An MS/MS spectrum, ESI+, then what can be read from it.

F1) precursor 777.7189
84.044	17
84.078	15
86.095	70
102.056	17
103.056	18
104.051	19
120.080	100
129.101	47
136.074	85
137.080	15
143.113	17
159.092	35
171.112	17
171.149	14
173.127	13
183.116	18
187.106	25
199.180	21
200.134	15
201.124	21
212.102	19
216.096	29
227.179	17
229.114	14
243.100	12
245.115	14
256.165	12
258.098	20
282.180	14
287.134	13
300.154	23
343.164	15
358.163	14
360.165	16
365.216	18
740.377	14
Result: Small ions: 171.149 C9H19N2O+, 120.080 C8H10N+, 84.044 C4H6NO+. No formula scored well. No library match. RT = 315 s

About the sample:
Organism: Mus musculus
Instrument: maXis
Preparation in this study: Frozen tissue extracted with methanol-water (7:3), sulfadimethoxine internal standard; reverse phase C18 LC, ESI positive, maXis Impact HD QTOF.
Sample: material: liver; treatment: vehicle gavage; method: C18 reverse phase, ESI positive, maXis Impact HD; extract: methanol-water (7:3); background: antibiotic treated (ampicillin, vancomycin, neomycin, metronidazole); health: healthy
Project: Antibiotic Mice All Tissue
Keywords: Antibiotics, Bile Acids, Mice tissue
MassIVE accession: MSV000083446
